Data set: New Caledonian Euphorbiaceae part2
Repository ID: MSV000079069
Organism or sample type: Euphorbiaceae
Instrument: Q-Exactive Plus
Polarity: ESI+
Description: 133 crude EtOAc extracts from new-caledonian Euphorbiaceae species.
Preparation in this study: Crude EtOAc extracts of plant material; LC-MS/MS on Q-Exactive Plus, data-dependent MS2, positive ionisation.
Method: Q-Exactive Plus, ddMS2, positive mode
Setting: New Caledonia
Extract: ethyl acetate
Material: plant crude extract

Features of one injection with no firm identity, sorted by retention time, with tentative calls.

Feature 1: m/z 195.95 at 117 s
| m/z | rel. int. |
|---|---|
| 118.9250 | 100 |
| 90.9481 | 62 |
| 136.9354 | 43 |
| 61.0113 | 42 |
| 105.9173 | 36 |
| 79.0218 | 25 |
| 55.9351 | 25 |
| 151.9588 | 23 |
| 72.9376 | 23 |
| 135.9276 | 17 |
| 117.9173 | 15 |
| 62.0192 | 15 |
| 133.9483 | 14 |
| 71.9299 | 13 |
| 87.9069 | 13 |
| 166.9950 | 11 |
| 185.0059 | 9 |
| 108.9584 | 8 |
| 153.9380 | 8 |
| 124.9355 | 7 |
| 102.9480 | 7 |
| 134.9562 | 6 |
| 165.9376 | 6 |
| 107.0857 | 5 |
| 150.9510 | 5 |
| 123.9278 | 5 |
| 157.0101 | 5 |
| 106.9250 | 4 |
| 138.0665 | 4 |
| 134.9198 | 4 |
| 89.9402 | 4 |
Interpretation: Likely inorganic or metal-containing ion.

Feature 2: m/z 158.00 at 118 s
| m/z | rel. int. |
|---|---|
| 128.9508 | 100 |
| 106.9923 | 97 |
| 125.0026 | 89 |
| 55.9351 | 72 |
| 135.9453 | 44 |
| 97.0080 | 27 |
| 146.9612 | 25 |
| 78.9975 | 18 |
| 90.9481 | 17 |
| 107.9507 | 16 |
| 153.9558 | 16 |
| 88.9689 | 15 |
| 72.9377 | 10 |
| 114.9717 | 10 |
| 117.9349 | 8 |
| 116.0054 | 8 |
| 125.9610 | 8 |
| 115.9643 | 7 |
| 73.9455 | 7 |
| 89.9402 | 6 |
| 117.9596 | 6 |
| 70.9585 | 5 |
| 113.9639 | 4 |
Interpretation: Likely inorganic or metal-containing ion.

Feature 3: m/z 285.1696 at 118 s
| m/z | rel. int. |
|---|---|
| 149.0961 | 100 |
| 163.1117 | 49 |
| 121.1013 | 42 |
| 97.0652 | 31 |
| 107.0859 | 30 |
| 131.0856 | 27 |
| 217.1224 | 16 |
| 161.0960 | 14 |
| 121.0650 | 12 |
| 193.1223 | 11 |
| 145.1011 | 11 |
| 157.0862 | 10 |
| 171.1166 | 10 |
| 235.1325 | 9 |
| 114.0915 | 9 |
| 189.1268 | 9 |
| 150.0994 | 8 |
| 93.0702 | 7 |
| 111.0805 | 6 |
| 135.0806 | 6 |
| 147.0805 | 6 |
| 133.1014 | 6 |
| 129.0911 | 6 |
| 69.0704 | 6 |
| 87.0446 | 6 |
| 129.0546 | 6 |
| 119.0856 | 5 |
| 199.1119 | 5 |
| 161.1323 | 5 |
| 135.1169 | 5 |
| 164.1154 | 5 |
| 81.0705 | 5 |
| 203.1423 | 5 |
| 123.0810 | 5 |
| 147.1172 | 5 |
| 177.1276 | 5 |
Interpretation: Small ions: 163.1117 C11H15O+, 161.1323 C12H17+, 157.0862 C8H13O3+, 149.0961 C10H13O+, 135.0806 C9H11O+, 129.0911 C7H13O2+, 129.0546 C6H9O3+, 121.0650 C8H9O+, 119.0856 C9H11+, 114.0915 C6H12NO+, 111.0805 C7H11O+, 107.0859 C8H11+, 97.0652 C6H9O+, 93.0702 C7H9+, 87.0446 C4H7O2+, 69.0704 C5H9+. Formula: undetermined. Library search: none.

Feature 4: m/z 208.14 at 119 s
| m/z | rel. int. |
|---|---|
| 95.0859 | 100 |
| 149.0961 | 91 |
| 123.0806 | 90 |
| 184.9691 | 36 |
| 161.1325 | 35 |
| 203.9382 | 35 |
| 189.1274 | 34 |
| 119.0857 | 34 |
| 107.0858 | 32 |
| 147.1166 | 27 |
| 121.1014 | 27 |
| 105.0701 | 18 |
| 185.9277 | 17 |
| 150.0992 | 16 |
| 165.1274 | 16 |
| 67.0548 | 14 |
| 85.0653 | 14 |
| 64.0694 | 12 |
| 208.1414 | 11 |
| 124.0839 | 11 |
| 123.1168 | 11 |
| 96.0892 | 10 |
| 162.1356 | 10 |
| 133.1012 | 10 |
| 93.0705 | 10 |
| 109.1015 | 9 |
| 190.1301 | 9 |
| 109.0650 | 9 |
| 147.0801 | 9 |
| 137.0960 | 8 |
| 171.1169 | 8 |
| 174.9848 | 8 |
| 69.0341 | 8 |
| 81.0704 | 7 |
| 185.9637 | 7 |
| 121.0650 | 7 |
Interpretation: Formula: undetermined. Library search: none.

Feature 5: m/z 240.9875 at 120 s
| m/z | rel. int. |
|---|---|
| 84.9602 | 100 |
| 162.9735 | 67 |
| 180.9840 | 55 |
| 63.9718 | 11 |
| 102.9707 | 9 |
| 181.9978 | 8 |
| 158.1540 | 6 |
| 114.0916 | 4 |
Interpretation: Likely inorganic or metal-containing ion.

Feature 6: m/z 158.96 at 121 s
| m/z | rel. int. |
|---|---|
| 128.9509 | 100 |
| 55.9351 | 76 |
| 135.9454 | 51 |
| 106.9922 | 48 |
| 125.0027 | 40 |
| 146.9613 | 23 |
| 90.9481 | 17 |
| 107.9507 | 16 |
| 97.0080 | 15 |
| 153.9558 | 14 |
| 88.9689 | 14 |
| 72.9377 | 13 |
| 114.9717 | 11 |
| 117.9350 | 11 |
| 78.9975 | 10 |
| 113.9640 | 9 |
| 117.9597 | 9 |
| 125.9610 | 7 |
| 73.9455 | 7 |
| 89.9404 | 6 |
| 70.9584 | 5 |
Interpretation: Likely inorganic or metal-containing ion.

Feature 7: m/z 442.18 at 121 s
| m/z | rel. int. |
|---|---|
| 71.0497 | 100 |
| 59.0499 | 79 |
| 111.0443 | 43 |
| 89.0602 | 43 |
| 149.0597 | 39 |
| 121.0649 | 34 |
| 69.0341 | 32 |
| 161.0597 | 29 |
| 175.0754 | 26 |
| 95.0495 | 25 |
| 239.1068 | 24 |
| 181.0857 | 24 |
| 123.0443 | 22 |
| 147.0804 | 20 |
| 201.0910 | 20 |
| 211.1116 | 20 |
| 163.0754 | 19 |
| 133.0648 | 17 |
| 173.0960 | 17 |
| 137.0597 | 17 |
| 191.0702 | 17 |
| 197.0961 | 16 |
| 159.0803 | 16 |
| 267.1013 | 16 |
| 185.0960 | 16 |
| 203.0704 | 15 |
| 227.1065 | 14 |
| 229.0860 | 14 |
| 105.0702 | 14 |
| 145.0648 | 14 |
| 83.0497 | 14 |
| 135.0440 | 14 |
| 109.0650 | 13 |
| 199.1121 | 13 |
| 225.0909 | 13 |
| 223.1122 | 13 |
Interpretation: Best ion formula, uncertain: C21H29O10+. The selected precursor is its M+1 isotope peak.

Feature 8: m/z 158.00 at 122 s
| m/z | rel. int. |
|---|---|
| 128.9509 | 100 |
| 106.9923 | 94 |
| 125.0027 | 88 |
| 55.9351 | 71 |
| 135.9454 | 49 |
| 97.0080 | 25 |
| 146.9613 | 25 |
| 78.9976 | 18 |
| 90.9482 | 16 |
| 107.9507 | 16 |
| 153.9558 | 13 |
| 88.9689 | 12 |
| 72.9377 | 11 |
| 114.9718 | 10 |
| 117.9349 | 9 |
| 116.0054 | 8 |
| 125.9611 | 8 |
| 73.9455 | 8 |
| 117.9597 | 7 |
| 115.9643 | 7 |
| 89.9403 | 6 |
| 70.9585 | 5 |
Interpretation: Likely inorganic or metal-containing ion.

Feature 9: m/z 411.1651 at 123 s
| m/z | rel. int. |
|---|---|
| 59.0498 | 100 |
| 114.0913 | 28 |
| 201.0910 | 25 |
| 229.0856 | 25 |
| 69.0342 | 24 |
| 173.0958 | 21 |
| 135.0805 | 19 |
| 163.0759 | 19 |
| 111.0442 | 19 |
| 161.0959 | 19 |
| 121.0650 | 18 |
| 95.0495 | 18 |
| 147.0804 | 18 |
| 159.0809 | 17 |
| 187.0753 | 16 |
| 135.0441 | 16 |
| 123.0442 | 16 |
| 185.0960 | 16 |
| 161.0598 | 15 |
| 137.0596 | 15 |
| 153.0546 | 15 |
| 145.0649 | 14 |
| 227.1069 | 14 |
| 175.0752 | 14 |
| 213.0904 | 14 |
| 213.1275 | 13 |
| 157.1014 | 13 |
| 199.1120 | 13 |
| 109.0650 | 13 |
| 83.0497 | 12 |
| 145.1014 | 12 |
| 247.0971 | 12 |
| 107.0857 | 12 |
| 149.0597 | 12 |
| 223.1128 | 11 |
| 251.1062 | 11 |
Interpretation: Small ions: 157.1014 C12H13+, 153.0546 C8H9O3+, 145.1014 C11H13+, 135.0805 C9H11O+, 123.0442 C7H7O2+, 121.0650 C8H9O+, 114.0913 C6H12NO+, 111.0442 C6H7O2+, 109.0650 C7H9O+, 107.0857 C8H11+, 95.0495 C6H7O+, 83.0497 C5H7O+, 59.0498 C3H7O+. Formula: undetermined. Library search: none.

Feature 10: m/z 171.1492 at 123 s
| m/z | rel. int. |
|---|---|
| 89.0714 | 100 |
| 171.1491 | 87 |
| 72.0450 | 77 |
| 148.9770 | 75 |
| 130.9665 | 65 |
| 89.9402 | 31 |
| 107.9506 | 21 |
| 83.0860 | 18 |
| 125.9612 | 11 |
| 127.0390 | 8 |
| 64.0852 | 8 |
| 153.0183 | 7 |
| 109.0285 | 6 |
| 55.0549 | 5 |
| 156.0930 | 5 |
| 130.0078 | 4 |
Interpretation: Small ions: 89.0714 C3H9N2O+, 83.0860 C6H11+, 72.0450 C3H6NO+, 55.0549 C4H7+. Formula: undetermined. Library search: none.

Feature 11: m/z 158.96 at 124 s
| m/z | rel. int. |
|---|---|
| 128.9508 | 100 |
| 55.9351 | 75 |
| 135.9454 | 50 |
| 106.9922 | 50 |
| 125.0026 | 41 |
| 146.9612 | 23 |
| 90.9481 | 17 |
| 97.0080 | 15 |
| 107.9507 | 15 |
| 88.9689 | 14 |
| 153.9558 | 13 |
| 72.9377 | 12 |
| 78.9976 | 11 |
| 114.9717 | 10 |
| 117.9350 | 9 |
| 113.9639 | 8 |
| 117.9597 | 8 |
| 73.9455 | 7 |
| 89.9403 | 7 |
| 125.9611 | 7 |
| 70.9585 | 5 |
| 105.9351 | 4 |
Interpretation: Likely inorganic or metal-containing ion.

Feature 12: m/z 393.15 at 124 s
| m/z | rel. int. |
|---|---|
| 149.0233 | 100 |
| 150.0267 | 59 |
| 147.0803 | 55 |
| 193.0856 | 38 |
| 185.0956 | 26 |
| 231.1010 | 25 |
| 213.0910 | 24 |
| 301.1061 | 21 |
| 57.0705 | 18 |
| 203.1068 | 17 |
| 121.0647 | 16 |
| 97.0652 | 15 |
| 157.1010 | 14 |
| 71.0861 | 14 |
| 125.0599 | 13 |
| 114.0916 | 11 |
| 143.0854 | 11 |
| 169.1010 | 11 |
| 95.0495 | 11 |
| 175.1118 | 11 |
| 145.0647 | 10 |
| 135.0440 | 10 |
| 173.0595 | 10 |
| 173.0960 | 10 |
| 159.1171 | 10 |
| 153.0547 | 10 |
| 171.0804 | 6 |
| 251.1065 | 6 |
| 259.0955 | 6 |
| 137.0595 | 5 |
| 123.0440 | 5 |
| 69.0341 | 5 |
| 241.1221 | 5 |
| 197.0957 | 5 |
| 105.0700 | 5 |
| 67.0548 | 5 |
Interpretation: Small ions: 169.1010 C13H13+, 159.1171 C12H15+, 157.1010 C12H13+, 153.0547 C8H9O3+, 143.0854 C11H11+, 125.0599 C7H9O2+, 123.0440 C7H7O2+, 121.0647 C8H9O+, 114.0916 C6H12NO+, 97.0652 C6H9O+, 95.0495 C6H7O+, 71.0861 C5H11+, 69.0341 C4H5O+, 57.0705 C4H9+. Formula: undetermined. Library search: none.

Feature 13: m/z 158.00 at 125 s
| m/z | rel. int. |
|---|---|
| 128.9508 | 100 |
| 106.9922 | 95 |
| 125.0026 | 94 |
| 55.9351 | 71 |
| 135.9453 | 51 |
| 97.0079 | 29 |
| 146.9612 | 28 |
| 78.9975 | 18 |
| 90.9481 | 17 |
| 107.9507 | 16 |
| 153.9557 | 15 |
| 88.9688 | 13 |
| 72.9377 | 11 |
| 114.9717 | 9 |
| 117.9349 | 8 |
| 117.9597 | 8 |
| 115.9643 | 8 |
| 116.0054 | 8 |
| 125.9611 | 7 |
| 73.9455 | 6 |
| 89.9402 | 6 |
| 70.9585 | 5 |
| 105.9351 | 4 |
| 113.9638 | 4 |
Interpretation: Likely inorganic or metal-containing ion.

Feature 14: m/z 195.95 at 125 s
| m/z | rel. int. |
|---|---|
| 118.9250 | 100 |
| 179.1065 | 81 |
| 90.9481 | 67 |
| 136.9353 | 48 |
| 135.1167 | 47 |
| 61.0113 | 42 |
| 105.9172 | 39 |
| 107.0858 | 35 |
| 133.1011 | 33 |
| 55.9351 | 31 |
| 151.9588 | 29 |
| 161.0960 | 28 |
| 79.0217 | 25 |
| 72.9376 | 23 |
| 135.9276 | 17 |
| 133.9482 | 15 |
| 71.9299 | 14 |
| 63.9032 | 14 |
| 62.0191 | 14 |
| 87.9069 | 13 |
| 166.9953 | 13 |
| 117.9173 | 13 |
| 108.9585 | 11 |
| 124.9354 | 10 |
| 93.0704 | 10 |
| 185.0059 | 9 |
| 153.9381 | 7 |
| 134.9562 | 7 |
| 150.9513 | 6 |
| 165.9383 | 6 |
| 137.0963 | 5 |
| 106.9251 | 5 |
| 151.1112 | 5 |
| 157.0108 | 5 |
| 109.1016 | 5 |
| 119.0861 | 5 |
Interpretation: Likely iron adduct ion: FeC4H4N4S+.

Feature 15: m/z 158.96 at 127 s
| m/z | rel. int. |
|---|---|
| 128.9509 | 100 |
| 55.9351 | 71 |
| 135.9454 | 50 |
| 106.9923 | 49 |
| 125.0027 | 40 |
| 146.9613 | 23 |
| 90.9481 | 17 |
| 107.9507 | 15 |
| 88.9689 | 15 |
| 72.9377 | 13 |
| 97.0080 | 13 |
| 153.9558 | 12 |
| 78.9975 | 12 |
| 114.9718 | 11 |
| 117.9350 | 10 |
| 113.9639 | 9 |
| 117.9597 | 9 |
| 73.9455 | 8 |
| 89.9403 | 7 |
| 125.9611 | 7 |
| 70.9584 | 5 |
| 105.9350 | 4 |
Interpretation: Likely inorganic or metal-containing ion.

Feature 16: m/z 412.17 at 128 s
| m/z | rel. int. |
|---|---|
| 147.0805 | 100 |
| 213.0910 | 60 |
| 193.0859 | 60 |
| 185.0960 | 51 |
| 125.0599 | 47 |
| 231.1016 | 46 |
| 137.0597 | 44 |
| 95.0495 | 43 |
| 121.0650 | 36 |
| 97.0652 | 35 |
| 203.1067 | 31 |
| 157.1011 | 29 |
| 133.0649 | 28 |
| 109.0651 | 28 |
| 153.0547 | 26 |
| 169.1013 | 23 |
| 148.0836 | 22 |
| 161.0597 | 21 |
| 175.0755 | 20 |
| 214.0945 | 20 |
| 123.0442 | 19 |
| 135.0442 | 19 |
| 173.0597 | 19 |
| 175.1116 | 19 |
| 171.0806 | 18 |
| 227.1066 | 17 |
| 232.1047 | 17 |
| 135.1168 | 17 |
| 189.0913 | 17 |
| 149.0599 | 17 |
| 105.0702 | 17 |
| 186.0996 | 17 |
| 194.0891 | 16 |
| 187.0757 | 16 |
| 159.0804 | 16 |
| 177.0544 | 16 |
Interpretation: Small ions: 169.1013 C13H13+, 157.1011 C12H13+, 153.0547 C8H9O3+, 125.0599 C7H9O2+, 123.0442 C7H7O2+, 121.0650 C8H9O+, 109.0651 C7H9O+, 105.0702 C8H9+, 97.0652 C6H9O+, 95.0495 C6H7O+. Formula: undetermined. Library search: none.
